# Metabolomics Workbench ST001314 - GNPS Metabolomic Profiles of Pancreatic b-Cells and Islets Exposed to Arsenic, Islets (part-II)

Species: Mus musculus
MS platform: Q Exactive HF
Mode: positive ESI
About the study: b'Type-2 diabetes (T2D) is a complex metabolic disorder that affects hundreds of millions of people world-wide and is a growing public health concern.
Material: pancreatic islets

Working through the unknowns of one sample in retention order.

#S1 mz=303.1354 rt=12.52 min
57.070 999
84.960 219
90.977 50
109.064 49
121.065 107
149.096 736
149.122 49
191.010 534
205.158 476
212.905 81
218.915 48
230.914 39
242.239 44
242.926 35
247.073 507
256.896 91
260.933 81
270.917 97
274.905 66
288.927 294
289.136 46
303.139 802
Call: Precursor loses C4H8 to 247.073, H3PO4 to 205.158. Ranked ion formulas (unconfirmed): C14H24O5P+ (score 0.22, explains 55%).

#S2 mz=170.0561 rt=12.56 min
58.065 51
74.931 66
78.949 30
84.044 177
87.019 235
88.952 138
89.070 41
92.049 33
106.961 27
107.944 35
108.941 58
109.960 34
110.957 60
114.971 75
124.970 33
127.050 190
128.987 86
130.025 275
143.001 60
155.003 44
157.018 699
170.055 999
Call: Ion formula probably C6H8N3O3+. The call may need more than this one scan.

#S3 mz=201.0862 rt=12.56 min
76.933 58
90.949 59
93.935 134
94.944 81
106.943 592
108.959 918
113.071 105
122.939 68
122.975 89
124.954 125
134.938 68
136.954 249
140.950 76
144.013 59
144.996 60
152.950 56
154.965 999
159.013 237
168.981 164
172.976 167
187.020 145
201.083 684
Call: Unassigned.

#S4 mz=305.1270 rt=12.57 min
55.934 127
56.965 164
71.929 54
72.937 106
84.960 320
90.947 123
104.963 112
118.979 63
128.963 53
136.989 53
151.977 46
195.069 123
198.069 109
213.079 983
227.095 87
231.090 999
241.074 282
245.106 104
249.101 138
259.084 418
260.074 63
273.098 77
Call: Precursor loses C2H6O to 259.084, C2H4O2 to 245.106.

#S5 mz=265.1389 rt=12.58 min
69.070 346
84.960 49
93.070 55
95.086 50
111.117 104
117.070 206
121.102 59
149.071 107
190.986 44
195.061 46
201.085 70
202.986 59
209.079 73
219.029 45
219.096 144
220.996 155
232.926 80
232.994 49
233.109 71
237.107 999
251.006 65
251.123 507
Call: Precursor loses C2H4 to 237.107, C2H6O to 219.096. Ranked ion formulas (unconfirmed): C10H21N2O6+ (score 0.24, explains 61%).

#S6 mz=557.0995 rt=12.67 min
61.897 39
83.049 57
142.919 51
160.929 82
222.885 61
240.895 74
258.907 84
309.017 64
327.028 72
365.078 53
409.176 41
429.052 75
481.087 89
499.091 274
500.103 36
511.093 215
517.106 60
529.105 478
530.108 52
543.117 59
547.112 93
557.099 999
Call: Precursor loses CO to 529.105, CH2O2 to 511.093.

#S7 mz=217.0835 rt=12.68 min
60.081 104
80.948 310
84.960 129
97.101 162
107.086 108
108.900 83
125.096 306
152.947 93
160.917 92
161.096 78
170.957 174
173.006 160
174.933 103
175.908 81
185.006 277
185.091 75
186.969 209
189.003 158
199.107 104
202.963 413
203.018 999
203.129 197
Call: Composition C11H14NaO3+; not identified further. Another ion of the same compound would help confirm this.

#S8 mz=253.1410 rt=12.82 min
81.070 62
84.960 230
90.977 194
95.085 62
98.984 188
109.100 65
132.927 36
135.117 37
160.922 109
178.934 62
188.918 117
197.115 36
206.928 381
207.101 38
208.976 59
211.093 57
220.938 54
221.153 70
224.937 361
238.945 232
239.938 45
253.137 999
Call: Likely inorganic or metal-containing ion.

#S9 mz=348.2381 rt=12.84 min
54.978 20
60.081 999 C3H10N+
82.944 19
136.061 22
236.931 23
244.997 19
272.981 26
284.126 39
302.135 103
320.148 127
Call: Ion formula probably C17H34NO6+.

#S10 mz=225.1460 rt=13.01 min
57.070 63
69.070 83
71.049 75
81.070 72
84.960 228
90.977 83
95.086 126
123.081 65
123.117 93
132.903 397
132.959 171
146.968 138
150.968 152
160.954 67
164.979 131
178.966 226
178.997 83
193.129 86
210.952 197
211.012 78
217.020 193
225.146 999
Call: Unassigned.

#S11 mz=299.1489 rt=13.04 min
57.034 42 C3H5O+
69.034 467 C4H5O+
83.049 148 C5H7O+
84.960 107
85.029 144 C4H5O2+
87.044 44 C4H7O2+
99.044 44 C5H7O2+
103.039 67 C4H7O3+
107.086 446 C8H11+
111.044 208 C6H7O2+
119.086 69 C9H11+
129.055 394 C6H9O3+
135.080 999 C9H11O+
147.066 204 C6H11O4+
165.075 185 C6H13O5+
204.088 51
219.949 41
253.919 70
267.130 121
270.911 56
285.029 84
285.137 658
Call: Likely formula C15H22O6 ([M+H]+, ion C15H23O6+).

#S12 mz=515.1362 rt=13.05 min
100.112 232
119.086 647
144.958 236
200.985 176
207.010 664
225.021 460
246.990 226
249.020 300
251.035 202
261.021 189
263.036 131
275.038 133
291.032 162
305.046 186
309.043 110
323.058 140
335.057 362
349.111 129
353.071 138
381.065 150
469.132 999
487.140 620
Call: Precursor loses CO to 487.140.

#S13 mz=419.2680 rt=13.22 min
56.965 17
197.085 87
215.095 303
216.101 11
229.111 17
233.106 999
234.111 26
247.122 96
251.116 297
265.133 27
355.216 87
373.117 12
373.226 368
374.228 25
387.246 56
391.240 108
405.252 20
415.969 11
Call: Precursor loses C2H6O to 373.226. Ranked ion formulas (unconfirmed): C19H39N4O4S+ (score 0.30, explains 77%).

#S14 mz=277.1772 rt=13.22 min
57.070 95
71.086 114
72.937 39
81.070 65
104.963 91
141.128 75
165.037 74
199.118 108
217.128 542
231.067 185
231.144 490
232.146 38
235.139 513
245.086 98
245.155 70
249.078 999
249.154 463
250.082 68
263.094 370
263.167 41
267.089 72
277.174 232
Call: Not annotated.

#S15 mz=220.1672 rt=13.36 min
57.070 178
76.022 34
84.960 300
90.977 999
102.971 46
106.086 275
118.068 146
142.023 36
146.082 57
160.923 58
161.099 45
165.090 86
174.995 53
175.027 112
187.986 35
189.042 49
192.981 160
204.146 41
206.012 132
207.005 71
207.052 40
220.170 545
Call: No annotation.

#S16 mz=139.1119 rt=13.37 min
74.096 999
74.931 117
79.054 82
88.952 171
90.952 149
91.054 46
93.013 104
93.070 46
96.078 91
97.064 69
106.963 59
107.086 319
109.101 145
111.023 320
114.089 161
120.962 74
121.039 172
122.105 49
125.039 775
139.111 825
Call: Ion formula probably C9H15O+.

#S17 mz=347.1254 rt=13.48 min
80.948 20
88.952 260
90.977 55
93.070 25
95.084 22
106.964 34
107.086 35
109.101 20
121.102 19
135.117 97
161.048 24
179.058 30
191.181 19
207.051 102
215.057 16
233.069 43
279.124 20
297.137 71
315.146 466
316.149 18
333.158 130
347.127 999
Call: No annotation.

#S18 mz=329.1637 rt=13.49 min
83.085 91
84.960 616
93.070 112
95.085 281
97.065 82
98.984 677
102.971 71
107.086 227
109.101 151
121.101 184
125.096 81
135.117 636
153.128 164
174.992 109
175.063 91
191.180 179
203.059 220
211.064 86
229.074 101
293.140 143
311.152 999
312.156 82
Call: Precursor loses H2O to 311.152.

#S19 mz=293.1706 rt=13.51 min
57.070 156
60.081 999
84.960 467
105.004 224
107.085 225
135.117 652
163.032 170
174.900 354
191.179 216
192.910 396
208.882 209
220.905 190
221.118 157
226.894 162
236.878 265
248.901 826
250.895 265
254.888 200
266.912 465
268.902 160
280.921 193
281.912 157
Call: Unknown.

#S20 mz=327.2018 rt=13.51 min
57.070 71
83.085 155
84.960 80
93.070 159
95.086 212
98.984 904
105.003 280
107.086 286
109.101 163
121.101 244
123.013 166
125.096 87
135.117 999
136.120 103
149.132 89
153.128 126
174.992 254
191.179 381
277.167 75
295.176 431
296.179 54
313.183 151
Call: Precursor loses CH4O to 295.176.

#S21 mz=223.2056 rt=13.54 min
57.070 107 C4H9+
73.065 163 C4H9O+
107.085 118 C8H11+
111.081 71 C7H11O+
116.053 132
117.056 98
121.101 94 C9H13+
125.096 55 C8H13O+
135.117 373 C10H15+
139.112 79 C9H15O+
145.966 151
163.026 71
163.977 95
167.143 222 C11H19O+
172.116 96
173.119 243
174.111 80
177.962 88
177.994 58
181.158 103 C12H21O+
191.180 99 C14H23+
223.207 999 C15H27O+ precursor
Call: Likely formula C15H26O ([M+H]+, ion C15H27O+).

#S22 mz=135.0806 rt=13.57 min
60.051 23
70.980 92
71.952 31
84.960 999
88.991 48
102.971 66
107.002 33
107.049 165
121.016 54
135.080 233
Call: Precursor loses C2H4 to 107.049.
